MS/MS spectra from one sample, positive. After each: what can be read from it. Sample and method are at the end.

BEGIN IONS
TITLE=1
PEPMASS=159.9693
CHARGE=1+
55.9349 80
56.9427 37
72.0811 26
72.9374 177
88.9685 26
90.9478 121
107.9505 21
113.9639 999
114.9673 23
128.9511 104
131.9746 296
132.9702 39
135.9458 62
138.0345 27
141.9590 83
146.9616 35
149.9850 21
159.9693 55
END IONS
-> Likely inorganic or metal-containing ion. Retention 0.8 min.

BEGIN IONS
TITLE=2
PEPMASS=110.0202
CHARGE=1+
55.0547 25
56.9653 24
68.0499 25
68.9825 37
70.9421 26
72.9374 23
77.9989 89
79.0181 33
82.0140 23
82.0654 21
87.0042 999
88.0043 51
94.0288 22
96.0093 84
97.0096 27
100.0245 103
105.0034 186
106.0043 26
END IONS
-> Probably not a sample metabolite as such: magnesium adduct ion, MgC2H4N3O+. Retention 0.8 min.

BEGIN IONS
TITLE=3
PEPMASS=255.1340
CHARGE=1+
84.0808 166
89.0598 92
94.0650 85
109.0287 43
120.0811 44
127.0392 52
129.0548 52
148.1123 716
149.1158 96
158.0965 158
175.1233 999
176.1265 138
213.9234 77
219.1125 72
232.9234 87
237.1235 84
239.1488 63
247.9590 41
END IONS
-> [M+H]+ of C12H18N2O4; best candidate, uncertain: pyrraline, NC(CCCCn1c(C=O)ccc1CO)C(=O)O. Likely class: Carboxylic acids and derivatives. Retention 0.7 min.
Structure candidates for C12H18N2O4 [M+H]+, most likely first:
pyrraline, NC(CCCCn1c(C=O)ccc1CO)C(=O)O 0.68
NC(CCCCc1cc(CO)[nH]c1C=O)C(=O)O 0.04
none of these 0.28
Peak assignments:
237.1235 = C12H17N2O3+ (H2O lost)
219.1125 = C12H15N2O2+ (2 H2O lost)
175.1233 = C11H15N2+ (CH4O4 lost)
158.0965 = C11H12N+ (CH7NO4 lost)
148.1123 = C10H14N+ (C2H5NO4 lost)
129.0548 = C6H9O3+ (C6H10N2O lost)
127.0392 = C6H7O3+ (C6H12N2O lost)
120.0811 = C8H10N+ (C4H9NO4 lost)
109.0287 = C6H5O2+ (C6H14N2O2 lost)
94.0650 = C6H8N+ (C6H11NO4 lost)
89.0598 = C4H9O2+ (C8H10N2O2 lost)
84.0808 = C5H10N+ (C7H9NO4 lost)

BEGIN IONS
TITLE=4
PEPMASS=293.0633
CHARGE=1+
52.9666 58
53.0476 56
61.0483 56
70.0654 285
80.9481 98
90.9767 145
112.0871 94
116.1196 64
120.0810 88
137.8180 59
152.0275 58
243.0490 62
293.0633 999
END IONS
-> Low-mass fragments fit 112.0871 C5H10N3+, 70.0654 C4H8N+. No formula scored well. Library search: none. Retention 0.9 min.

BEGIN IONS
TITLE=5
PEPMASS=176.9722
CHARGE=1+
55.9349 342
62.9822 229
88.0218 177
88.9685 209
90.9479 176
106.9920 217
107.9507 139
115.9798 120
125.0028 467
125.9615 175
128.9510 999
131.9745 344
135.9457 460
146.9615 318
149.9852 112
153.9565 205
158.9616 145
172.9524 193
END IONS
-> Likely inorganic or metal-containing ion. Retention 0.8 min.

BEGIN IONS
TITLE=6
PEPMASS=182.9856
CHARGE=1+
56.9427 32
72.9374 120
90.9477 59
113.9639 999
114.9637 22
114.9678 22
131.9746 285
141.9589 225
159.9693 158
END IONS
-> Likely inorganic or metal-containing ion. Retention 0.8 min.

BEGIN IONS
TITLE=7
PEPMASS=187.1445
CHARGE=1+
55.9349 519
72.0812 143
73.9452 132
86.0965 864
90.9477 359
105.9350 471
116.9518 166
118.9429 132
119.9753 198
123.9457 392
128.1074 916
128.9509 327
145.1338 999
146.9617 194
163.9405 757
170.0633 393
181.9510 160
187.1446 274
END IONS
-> Best structure, with high confidence: N-(5-acetamidopentyl)acetamide, CC(=O)NCCCCCNC(C)=O (C9H18N2O2, [M+H]+). Some main peaks are unassigned, so the spectrum may be mixed. Retention 0.7 min.

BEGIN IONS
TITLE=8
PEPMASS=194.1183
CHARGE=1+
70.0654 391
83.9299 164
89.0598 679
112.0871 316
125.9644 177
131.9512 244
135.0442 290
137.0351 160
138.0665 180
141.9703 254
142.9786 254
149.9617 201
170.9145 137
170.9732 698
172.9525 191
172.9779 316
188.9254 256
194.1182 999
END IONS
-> Best ion formula, uncertain: C11H16NO2+. A better scan would help confirm this. Some main peaks are unassigned, so the spectrum may be mixed. Retention 0.9 min.

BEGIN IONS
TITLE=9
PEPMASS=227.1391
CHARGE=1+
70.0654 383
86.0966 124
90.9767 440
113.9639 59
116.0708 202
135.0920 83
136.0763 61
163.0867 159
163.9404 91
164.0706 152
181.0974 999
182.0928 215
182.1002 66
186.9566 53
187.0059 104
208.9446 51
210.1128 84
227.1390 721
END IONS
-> Likely formula C11H18N2O3 ([M+H]+, ion C11H19N2O3+). Retention 0.8 min.
Structure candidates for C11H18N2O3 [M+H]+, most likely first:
5-amino-2-(hex-5-ynoylamino)pentanoic acid, C#CCCCC(=O)NC(CCCN)C(=O)O 0.10
none of these 0.90
Peak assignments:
227.1390 = C11H19N2O3+ (precursor)
210.1128 = C11H16NO3+ (NH3 lost)
181.0974 = C9H13N2O2+ (C2H6O lost)
164.0706 = C9H10NO2+ (C2H9NO lost)
163.0867 = C9H11N2O+ (C2H8O2 lost)
136.0763 = C8H10NO+ (C3H9NO2 lost)
135.0920 = C8H11N2+ (C3H8O3 lost)
116.0708 = C5H10NO2+ (C6H9NO lost)
86.0966 = C5H12N+ (C6H7NO3 lost)
70.0654 = C4H8N+ (C7H11NO3 lost)

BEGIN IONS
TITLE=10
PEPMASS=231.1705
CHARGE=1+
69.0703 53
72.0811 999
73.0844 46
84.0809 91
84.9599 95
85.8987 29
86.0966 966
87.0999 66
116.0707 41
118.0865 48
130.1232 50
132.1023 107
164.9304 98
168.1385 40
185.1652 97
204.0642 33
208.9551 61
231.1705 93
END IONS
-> [M+H]+ of C11H22N2O3; a weak lead is ValylIsoleucine, CCC(C)C(NC(=O)C(N)C(C)C)C(=O)O or something close to it. Likely class: Carboxylic acids and derivatives. Retention 0.9 min.
Peak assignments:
231.1705 = C11H23N2O3+ (precursor)
185.1652 = C10H21N2O+ (CH2O2 lost)
168.1385 = C10H18NO+ (CH5NO2 lost)
132.1023 = C6H14NO2+ (C5H9NO lost)
130.1232 = C7H16NO+ (C4H7NO2 lost)
118.0865 = C5H12NO2+ (C6H11NO lost)
116.0707 = C5H10NO2+ (C6H13NO lost)
86.0966 = C5H12N+ (C6H11NO3 lost)
84.0809 = C5H10N+ (C6H13NO3 lost)
72.0811 = C4H10N+ (C7H13NO3 lost)
69.0703 = C5H9+ (C6H14N2O3 lost)

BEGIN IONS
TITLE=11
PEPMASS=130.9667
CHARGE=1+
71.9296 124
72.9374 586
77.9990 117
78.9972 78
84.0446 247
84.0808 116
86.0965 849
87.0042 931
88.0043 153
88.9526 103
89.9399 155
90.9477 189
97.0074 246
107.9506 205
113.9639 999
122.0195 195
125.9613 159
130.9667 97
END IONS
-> Probably not a sample metabolite as such: iron adduct ion, FeC2H5NO2+. A better scan would help confirm this. Retention 0.8 min.

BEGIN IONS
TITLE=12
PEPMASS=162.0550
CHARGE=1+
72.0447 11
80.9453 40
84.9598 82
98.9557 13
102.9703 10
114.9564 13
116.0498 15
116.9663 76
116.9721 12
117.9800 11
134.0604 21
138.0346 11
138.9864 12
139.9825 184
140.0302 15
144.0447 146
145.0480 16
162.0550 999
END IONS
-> Probably not a sample metabolite as such: magnesium adduct ion, MgC3H12N3OS+. Retention 0.8 min.

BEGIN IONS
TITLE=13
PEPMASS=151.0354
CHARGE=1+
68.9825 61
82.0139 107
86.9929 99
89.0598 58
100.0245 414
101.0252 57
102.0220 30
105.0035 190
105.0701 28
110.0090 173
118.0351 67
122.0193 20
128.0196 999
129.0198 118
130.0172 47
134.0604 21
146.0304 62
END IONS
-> Probably not a sample metabolite as such: magnesium adduct ion, MgC5H7N2O2+. Retention 0.8 min.

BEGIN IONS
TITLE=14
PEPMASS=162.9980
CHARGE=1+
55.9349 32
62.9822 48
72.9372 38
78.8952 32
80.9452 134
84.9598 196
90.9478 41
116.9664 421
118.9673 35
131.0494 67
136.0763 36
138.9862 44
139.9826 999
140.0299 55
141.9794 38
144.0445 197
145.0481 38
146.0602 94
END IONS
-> Likely inorganic or metal-containing ion. Retention 0.8 min.

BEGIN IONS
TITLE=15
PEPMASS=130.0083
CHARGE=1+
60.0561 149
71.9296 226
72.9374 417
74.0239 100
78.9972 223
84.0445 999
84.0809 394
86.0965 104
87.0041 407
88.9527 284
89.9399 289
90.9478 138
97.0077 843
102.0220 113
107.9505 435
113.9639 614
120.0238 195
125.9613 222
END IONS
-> No formula scored well. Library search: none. Retention 0.9 min.
